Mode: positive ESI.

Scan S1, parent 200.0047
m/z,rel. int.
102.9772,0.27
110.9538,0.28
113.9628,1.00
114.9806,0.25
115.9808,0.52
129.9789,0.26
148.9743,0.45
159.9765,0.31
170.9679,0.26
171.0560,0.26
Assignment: Ranked ion formulas (unconfirmed): C4H10NO4S2+ (40% of fragment height). Elutes at 0.4 min.

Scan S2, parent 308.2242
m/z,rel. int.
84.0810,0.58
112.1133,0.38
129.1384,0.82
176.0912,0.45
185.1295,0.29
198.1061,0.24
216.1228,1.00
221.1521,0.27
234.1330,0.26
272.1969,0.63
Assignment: By mass alone: 129.1384 C7H17N2+, 112.1133 C7H14N+, 84.0810 C5H10N+. Commonly read as 84.0810 (lysine or pipecolate immonium), though other structures fit. Elutes at 0.5 min.

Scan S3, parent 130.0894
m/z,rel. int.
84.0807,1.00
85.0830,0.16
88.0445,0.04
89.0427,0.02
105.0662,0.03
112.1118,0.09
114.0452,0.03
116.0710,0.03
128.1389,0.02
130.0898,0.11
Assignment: Unknown. Elutes at 0.6 min.

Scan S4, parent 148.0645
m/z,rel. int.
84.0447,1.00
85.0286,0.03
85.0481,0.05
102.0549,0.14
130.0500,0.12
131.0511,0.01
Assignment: No annotation. Elutes at 0.7 min.

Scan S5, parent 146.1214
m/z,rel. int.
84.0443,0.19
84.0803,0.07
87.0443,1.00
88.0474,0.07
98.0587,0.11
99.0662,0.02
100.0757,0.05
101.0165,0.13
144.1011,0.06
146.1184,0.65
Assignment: Unassigned. Elutes at 0.8 min.

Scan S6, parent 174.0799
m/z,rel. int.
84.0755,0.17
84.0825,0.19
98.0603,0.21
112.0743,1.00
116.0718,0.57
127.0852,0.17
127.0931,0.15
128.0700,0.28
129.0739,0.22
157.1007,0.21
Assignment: By mass alone: 84.0825 C5H10N+. Commonly read as 84.0825 (lysine or pipecolate immonium), though other structures fit. Elutes at 0.9 min.

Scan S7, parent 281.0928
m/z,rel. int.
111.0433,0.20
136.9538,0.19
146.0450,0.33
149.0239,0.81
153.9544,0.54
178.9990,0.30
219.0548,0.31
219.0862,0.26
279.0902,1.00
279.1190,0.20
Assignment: Not annotated. Elutes at 1.0 min.

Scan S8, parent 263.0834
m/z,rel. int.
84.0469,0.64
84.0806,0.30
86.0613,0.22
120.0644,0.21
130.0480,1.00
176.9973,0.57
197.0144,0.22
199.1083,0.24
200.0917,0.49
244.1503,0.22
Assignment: By mass alone: 120.0644 C4H10NO3+, 86.0613 C4H8NO+, 84.0806 C5H10N+. Commonly read as 84.0806 (lysine or pipecolate immonium), though other structures fit. Elutes at 1.1 min.

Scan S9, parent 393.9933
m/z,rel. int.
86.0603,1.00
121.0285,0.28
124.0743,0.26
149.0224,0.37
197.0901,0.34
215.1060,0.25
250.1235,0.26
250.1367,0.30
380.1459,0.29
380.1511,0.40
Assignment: By mass alone: 86.0603 C4H8NO+. Elutes at 1.6 min.

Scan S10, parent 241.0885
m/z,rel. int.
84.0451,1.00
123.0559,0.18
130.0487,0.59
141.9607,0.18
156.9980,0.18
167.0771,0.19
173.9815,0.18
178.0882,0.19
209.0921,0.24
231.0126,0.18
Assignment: By mass alone: 84.0451 C4H6NO+. Commonly read as 84.0451 (glutamate or glutamine fragment), though other structures fit. Ranked ion formulas (unconfirmed): C7H17N2O5S+ (50% of fragment height). Elutes at 1.7 min.

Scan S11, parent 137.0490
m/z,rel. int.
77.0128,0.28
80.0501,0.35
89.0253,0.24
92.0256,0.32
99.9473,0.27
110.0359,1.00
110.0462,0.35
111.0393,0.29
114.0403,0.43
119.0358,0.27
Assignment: Losses from the precursor: CH3NO to 92.0256. By mass alone: 80.0501 C5H6N+. Elutes at 1.8 min.

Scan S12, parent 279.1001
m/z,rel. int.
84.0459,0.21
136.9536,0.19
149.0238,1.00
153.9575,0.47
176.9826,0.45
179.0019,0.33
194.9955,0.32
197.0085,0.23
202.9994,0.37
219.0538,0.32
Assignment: By mass alone: 84.0459 C4H6NO+. Commonly read as 84.0459 (glutamate or glutamine fragment), though other structures fit. Elutes at 1.9 min.

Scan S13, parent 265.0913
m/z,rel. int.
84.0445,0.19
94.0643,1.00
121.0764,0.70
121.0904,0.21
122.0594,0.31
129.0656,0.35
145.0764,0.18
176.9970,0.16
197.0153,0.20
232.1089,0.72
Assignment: Unknown. Elutes at 1.9 min.

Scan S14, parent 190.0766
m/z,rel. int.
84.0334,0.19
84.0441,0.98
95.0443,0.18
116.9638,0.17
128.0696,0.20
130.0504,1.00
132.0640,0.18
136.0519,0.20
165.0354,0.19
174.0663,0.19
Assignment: No confident match or formula. Elutes at 2.0 min.

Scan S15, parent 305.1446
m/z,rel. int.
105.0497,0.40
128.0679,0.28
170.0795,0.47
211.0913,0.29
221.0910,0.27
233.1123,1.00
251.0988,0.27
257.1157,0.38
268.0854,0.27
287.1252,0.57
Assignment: No confident match or formula. Elutes at 2.1 min.

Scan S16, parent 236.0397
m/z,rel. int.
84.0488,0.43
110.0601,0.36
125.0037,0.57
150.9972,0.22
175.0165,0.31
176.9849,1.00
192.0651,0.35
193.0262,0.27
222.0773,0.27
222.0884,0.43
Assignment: No annotation. Elutes at 2.6 min.

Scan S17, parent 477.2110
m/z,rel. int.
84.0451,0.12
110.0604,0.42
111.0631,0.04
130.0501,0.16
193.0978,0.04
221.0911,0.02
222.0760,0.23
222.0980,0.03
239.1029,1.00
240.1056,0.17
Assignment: By mass alone: 84.0451 C4H6NO+. Ranked ion formulas (unconfirmed): C20H33N2O11+ (94% of fragment height). Elutes at 2.7 min.

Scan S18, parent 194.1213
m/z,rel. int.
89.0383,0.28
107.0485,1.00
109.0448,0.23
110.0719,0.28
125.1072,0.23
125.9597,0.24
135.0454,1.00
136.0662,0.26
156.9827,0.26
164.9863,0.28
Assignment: Ion formula probably C11H16NO2+. A better scan would help confirm this. Elutes at 2.8 min.

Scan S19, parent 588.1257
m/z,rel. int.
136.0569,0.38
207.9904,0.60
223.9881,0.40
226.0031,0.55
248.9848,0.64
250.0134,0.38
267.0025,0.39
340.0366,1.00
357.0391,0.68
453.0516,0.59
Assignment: Ranked ion formulas (unconfirmed): C27H26NO12S+ (100% of fragment height). Elutes at 4.4 min.

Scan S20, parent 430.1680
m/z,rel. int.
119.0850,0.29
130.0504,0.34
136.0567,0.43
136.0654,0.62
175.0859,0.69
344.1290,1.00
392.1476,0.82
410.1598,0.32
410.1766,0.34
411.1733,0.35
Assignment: Losses from the precursor: HF to 410.1598. Elutes at 4.6 min.

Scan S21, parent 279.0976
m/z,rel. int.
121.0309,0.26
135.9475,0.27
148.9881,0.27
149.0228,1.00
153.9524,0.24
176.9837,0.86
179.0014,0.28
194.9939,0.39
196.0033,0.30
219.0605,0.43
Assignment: Likely metal adduct ion. Estimated probability 0.58. Elutes at 4.7 min.

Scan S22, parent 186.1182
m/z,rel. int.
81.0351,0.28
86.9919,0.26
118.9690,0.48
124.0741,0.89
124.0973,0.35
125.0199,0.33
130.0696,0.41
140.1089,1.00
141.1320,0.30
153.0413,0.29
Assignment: No confident match or formula. Elutes at 4.8 min.

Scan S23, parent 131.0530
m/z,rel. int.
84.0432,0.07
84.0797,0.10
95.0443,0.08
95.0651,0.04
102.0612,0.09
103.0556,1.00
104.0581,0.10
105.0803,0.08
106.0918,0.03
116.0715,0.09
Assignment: No confident match or formula. Elutes at 4.9 min.

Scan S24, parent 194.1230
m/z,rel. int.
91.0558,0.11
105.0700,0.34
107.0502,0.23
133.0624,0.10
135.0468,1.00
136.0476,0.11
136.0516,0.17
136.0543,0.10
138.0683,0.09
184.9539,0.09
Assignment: Losses from the precursor: C3H9N to 135.0468. Ranked ion formulas (unconfirmed): C8H20NO2S+ (43% of fragment height). Elutes at 5.1 min.

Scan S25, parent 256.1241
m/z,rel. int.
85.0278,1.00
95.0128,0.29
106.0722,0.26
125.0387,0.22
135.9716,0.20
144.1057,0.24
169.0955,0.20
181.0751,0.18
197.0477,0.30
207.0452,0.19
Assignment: Losses from the precursor: C3H9N to 197.0477. Elutes at 5.2 min.

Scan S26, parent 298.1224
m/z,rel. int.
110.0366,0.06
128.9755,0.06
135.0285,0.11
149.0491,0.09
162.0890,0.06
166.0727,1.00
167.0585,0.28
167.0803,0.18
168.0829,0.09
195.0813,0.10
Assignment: Ranked ion formulas (unconfirmed): C16H16N3O3+ (73% of fragment height). Elutes at 5.3 min.

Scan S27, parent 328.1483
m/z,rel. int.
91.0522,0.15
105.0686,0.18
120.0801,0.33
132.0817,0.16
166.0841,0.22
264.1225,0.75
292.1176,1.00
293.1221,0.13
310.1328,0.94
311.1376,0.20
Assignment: Losses from the precursor: H2O to 310.1328. Elutes at 5.3 min.

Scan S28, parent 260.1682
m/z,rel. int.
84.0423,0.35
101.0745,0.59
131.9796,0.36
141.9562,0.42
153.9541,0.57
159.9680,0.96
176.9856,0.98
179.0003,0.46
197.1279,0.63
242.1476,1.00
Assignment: Unassigned. Elutes at 5.4 min.

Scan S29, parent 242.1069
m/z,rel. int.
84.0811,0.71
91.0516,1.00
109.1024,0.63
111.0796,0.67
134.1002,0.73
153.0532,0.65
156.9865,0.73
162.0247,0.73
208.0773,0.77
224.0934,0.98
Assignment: Losses from the precursor: H2O to 224.0934. By mass alone: 109.1024 C8H13+, 84.0811 C5H10N+. Commonly read as 84.0811 (lysine or pipecolate immonium), though other structures fit. Elutes at 5.6 min.

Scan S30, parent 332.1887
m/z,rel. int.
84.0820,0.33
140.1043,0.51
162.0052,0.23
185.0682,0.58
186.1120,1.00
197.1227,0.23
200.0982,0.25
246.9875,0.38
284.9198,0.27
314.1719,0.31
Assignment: By mass alone: 84.0820 C5H10N+. Commonly read as 84.0820 (lysine or pipecolate immonium), though other structures fit. Elutes at 6.0 min.

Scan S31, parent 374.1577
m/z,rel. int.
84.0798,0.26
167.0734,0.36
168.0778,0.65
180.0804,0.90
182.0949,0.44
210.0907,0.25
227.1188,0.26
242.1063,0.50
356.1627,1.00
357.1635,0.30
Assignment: By mass alone: 84.0798 C5H10N+. Commonly read as 84.0798 (lysine or pipecolate immonium), though other structures fit. Elutes at 6.6 min.

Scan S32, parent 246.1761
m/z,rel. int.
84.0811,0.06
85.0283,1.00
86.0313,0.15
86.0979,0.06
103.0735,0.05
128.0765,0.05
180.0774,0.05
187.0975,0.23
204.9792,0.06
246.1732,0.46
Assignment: By mass alone: 86.0979 C5H12N+, 84.0811 C5H10N+. Elutes at 6.7 min.

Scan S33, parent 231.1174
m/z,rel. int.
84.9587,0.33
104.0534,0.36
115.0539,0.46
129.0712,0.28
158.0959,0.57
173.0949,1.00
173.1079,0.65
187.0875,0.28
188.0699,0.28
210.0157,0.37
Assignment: Ion formula probably C13H15N2O2+. This spectrum alone may not be enough to confirm it. Some main peaks are unassigned, so the spectrum may be mixed. Elutes at 7.0 min.

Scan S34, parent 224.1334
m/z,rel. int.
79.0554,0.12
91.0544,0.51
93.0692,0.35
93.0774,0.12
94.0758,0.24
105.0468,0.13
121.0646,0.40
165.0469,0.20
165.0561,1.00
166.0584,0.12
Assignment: Not annotated. Elutes at 7.5 min.
